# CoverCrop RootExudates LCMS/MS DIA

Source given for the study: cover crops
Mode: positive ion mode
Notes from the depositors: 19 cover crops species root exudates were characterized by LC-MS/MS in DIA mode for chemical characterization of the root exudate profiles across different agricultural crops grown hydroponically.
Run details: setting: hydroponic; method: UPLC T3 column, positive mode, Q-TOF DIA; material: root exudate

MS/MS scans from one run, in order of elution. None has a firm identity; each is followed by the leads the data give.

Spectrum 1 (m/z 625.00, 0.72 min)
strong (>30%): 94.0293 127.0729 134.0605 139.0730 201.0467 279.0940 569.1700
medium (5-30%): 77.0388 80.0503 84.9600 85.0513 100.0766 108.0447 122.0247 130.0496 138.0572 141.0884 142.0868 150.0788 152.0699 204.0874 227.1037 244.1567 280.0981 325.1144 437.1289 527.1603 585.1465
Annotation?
Likely inorganic or metal-containing ion. A better scan would help confirm this. (p = 0.78)

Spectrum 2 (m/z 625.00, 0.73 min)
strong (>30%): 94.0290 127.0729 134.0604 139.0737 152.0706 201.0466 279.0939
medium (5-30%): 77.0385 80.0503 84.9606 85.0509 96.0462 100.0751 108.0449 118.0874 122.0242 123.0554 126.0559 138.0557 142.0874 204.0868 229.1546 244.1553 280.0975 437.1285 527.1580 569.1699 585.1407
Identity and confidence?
Likely inorganic or metal-containing ion. A better scan would help confirm this. (p = 0.78)

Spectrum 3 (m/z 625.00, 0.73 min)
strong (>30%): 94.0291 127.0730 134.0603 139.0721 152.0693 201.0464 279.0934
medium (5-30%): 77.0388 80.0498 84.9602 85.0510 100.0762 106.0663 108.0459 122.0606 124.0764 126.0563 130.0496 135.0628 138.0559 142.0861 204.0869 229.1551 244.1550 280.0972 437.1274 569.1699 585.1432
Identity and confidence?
Likely inorganic or metal-containing ion. A better scan would help confirm this. (p = 0.78)

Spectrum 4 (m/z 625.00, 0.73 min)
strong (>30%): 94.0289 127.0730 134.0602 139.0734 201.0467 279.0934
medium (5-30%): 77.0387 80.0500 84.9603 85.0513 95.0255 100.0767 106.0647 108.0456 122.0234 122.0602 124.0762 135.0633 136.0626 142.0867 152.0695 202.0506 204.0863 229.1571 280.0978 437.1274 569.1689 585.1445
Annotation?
Likely inorganic or metal-containing ion. A better scan would help confirm this. (p = 0.78)

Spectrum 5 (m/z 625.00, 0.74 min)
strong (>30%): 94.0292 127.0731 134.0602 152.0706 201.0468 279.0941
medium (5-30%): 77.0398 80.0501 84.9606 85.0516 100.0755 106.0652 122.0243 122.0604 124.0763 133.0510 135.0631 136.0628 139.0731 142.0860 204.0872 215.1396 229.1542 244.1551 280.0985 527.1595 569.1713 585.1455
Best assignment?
Likely inorganic or metal-containing ion. A better scan would help confirm this. (p = 0.78)

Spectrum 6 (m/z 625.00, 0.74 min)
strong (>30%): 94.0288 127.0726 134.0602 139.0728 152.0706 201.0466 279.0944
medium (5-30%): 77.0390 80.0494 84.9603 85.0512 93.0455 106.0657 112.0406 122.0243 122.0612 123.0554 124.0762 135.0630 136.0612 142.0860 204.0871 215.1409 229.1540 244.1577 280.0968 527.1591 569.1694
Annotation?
Likely inorganic or metal-containing ion. A better scan would help confirm this. (p = 0.78)

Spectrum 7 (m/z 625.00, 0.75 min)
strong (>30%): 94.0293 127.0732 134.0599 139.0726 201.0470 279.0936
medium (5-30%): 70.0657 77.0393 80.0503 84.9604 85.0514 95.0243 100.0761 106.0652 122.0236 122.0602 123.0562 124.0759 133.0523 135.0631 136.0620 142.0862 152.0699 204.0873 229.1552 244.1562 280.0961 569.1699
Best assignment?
Likely inorganic or metal-containing ion. A better scan would help confirm this. (p = 0.78)

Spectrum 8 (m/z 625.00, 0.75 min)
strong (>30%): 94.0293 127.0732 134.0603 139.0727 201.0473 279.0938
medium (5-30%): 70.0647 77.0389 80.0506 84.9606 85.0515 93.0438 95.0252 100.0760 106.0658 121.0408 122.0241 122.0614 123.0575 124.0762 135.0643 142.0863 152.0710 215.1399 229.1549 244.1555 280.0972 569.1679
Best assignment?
Likely inorganic or metal-containing ion. A better scan would help confirm this. (p = 0.78)

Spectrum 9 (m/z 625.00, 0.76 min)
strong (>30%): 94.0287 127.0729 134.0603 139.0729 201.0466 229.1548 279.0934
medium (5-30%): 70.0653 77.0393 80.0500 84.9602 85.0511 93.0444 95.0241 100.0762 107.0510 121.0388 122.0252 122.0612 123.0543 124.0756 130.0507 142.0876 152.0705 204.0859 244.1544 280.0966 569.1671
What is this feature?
Likely inorganic or metal-containing ion. A better scan would help confirm this. (p = 0.78)

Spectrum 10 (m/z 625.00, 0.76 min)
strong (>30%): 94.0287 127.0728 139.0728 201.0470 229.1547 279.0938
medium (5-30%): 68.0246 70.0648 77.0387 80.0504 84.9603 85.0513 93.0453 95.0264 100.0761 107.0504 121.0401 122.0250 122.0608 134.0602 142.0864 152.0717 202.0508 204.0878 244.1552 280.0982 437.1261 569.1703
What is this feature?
Likely inorganic or metal-containing ion. A better scan would help confirm this. (p = 0.78)

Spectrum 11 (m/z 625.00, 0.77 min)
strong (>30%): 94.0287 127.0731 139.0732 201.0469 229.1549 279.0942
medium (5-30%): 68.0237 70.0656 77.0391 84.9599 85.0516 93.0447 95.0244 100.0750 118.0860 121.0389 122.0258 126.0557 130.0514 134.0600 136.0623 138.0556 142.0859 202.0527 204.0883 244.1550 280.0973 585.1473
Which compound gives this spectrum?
Likely inorganic or metal-containing ion. A better scan would help confirm this. (p = 0.78)

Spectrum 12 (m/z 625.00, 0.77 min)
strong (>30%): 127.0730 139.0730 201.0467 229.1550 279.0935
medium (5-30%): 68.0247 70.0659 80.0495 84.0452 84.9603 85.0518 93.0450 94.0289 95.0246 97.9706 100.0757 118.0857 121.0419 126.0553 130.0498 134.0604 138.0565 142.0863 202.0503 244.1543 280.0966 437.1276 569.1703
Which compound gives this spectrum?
Likely inorganic or metal-containing ion. A better scan would help confirm this. (p = 0.78)

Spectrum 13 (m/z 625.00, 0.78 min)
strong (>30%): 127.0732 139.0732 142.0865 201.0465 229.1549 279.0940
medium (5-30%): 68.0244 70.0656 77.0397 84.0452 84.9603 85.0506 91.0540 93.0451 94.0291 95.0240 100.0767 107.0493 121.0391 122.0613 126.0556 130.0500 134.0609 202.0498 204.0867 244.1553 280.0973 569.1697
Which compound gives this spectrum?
Likely inorganic or metal-containing ion. A better scan would help confirm this. (p = 0.78)

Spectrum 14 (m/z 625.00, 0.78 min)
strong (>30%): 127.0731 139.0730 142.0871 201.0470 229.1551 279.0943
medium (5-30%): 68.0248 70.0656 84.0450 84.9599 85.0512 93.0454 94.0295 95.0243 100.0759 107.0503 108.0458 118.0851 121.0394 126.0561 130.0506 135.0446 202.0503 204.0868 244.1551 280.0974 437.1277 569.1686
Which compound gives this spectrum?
Likely inorganic or metal-containing ion. A better scan would help confirm this. (p = 0.78)

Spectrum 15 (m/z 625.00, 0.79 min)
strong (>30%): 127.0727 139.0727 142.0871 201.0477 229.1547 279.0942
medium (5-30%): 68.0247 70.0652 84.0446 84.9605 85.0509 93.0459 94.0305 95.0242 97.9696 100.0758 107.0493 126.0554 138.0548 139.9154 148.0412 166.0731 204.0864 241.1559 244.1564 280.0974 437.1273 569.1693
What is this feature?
Likely inorganic or metal-containing ion. A better scan would help confirm this. (p = 0.78)

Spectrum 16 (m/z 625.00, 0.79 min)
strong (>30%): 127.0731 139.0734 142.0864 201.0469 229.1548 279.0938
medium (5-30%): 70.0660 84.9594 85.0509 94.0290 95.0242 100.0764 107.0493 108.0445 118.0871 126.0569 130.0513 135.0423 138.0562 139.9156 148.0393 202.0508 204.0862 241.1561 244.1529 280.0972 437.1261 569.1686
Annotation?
Likely inorganic or metal-containing ion. A better scan would help confirm this. (p = 0.78)

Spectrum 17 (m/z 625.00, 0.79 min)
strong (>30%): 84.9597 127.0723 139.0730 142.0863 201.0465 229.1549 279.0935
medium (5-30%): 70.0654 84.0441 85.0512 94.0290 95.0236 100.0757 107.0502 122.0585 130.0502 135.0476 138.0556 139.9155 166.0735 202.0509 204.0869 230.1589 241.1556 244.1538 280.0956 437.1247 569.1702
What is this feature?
Likely inorganic or metal-containing ion. A better scan would help confirm this. (p = 0.78)

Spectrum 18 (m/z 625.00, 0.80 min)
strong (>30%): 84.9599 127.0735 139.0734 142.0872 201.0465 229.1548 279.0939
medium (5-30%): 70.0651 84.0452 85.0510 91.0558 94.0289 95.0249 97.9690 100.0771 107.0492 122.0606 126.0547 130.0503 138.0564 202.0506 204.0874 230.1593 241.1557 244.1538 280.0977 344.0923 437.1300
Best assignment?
Likely inorganic or metal-containing ion. A better scan would help confirm this. (p = 0.78)

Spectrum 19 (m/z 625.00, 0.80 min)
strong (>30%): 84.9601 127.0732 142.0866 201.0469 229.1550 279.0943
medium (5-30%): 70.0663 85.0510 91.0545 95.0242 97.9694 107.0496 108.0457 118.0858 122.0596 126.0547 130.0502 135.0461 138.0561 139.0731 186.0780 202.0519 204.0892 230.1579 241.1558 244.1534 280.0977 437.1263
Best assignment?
Likely inorganic or metal-containing ion. A better scan would help confirm this. (p = 0.78)
